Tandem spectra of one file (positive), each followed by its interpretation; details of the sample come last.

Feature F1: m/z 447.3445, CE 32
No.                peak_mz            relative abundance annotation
1                  165.0912           100                C10H13O2+
2                  135.0805           30                 C9H11O+
3                  429.3727           28
4                  163.0757           20                 C10H11O2+
5                  181.0858           8                  C10H13O3+
6                  107.0855           7                  C8H11+
7                  139.0758           4
8                  153.0906           3
9                  205.1228           3
Tentatively DINCH, CC(C)CCCCCCOC(=O)C1CCCCC1C(=O)OCCCCCCC(C)C (C26H48O4, [M+Na]+). A better scan would help confirm this. Estimated probability 0.52. The spectrum may be mixed. Retention time: 17.8 min.
Chance of each structure for C26H48O4 [M+Na]+: DINCH, CC(C)CCCCCCOC(=O)C1CCCCC1C(=O)OCCCCCCC(C)C 0.52 | bis(3,5,5-trimethylhexyl) cyclohexane-1,2-dicarboxylate, CC(CCOC(=O)C1CCCCC1C(=O)OCCC(C)CC(C)(C)C)CC(C)(C)C 0.08 | dinonyl cyclohexane-1,2-dicarboxylate, CCCCCCCCCOC(=O)C1CCCCC1C(=O)OCCCCCCCCC 0.05 | bis(7-methyloctyl) cyclohexane-1,3-dicarboxylate, CC(C)CCCCCCOC(=O)C1CCCC(C(=O)OCCCCCCC(C)C)C1 0.04 | bis(3,5,5-trimethylhexyl) cyclohexane-1,4-dicarboxylate, CC(CCOC(=O)C1CCC(C(=O)OCCC(C)CC(C)(C)C)CC1)CC(C)(C)C 0.03 | something else 0.28

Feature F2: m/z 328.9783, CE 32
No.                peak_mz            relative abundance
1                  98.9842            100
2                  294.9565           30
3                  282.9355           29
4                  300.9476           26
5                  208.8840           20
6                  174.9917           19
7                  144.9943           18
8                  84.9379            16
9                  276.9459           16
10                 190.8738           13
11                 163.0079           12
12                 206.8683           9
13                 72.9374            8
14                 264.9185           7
Likely inorganic or metal-containing ion. Estimated probability 0.80. Retention time: 17.9 min.

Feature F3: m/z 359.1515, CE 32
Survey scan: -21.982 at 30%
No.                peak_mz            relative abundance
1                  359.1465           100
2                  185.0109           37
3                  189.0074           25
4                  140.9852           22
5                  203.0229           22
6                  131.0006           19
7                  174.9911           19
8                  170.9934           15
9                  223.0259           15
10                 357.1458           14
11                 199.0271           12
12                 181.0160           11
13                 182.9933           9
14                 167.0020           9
Likely metal adduct ion. Estimated probability 0.81. Retention time: 17.9 min.

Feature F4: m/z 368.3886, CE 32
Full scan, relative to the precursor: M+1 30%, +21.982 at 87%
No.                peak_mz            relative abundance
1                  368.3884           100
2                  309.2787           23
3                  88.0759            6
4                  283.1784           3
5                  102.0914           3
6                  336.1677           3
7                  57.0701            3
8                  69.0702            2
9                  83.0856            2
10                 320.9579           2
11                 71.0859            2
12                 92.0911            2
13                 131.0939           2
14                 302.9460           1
Ion formula C24H50NO+; adduct and structure open. A better scan would help confirm this. Retention time: 17.9 min.

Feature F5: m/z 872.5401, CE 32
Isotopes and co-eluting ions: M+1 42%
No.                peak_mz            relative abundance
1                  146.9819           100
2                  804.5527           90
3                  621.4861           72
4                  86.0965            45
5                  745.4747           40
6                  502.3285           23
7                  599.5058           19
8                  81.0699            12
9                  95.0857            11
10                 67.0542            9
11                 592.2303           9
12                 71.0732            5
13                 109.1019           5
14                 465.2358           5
By mass alone: 95.0857 C7H11+, 86.0965 C5H12N+, 81.0699 C6H9+, 67.0542 C5H7+. Retention time: 18.0 min.

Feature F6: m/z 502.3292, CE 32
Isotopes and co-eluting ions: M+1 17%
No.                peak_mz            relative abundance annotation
1                  502.3293           100                C26H49NO6P+ precursor
2                  86.0964            49                 C5H12N+
3                  163.0156           21                 C5H8O4P+
4                  125.0001           15                 C2H6O4P+
5                  443.2558           11                 C23H40O6P+
6                  184.0737           6                  C5H15NO4P+
7                  71.0731            5
8                  81.0698            5                  C6H9+
9                  181.0260           4                  C5H10O5P+
10                 95.0858            4                  C7H11+
11                 67.0544            3                  C5H7+
12                 109.1012           2
13                 137.0000           1
Ion C26H49NO6P+, likely [M+H]+ of C26H48NO6P; structure open. Likely class: Glycerophospholipids. Estimated probability 0.73. Retention time: 17.9 min.

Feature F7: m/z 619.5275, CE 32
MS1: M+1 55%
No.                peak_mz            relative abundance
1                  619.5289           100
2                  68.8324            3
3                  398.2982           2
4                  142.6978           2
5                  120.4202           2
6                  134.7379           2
Ion formula C37H72NaO5+; adduct and structure open. A better scan would help confirm this. Retention time: 17.9 min.

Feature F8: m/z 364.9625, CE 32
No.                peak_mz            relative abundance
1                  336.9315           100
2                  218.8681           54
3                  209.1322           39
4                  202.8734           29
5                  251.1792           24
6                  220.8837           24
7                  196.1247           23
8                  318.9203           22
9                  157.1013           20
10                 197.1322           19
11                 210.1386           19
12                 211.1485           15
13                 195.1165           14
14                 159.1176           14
Likely inorganic or metal-containing ion. A better scan would help confirm this. Estimated probability 0.78. The spectrum may be mixed. Retention time: 17.8 min.

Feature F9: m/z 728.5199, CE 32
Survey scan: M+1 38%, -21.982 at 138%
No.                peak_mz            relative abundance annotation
1                  146.9819           100                C2H5NaO4P+
2                  86.0965            32                 C5H12N+
3                  545.4556           27
4                  669.4500           21
5                  728.5217           20                 C38H76NNaO8P+ precursor
6                  523.4725           17                 C33H63O4+
7                  57.0702            8                  C4H9+
8                  544.4978           8
9                  95.0856            7                  C7H11+
10                 71.0852            7                  C5H11+
11                 668.4885           5
12                 85.1012            5                  C6H13+
13                 81.0699            4                  C6H9+
14                 109.1013           4                  C8H13+
Ion C38H76NNaO8P+, likely [M+Na]+ of C38H76NO8P; structure open. Likely class: Glycerophospholipids. Estimated probability 0.92. Retention time: 17.9 min.

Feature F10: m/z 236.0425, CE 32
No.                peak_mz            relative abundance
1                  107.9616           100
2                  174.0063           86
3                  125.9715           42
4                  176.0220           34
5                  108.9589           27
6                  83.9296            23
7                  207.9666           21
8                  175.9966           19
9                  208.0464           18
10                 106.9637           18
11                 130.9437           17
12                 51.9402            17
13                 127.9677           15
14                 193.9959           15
Likely inorganic or metal-containing ion. Estimated probability 0.80. The spectrum may be mixed. Retention time: 17.9 min.

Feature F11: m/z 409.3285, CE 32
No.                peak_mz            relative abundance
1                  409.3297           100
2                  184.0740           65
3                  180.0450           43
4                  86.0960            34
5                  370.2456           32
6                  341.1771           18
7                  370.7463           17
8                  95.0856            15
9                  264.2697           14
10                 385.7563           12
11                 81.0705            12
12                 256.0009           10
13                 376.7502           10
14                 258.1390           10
By mass alone: 95.0856 C7H11+, 86.0960 C5H12N+, 81.0705 C6H9+. The spectrum may be mixed. Retention time: 17.9 min.

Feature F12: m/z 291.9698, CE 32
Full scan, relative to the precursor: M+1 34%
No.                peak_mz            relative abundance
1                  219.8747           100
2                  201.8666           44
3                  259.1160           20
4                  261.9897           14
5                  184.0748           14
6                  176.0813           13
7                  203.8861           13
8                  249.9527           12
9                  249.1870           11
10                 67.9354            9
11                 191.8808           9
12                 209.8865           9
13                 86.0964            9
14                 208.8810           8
Likely inorganic or metal-containing ion. Estimated probability 0.80. Retention time: 17.9 min.

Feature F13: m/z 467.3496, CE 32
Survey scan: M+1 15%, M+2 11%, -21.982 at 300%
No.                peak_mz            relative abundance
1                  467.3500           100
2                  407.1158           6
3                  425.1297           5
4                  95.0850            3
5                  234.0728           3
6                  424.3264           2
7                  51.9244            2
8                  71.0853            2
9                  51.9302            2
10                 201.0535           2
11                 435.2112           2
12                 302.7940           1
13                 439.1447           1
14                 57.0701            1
Ion formula C29H48NaO3+; adduct and structure open. Another ion of the same compound would help confirm this. Retention time: 17.8 min.

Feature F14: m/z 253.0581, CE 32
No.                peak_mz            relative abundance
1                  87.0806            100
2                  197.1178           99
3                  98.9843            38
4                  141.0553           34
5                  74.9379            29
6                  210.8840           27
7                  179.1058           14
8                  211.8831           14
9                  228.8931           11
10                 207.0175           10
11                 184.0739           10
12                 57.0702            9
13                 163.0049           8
By mass alone: 141.0553 C7H9O3+, 87.0806 C5H11O+, 57.0702 C4H9+. The spectrum may be mixed. Retention time: 17.9 min.

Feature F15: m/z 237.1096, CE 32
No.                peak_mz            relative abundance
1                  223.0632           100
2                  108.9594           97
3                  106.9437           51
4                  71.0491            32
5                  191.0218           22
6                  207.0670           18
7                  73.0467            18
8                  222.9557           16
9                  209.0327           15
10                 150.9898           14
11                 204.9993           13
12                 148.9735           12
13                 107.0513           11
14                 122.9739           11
Likely siloxane background ion. A better scan would help confirm this. Estimated probability 0.93. The spectrum may be mixed. Retention time: 17.8 min.

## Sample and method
Sample origin: Homo sapiens
Instrument: Thermo Q Exactive HF-X Orbitrap
Run type: standard
Material: NIST SRM 1950 blood plasma
Sample: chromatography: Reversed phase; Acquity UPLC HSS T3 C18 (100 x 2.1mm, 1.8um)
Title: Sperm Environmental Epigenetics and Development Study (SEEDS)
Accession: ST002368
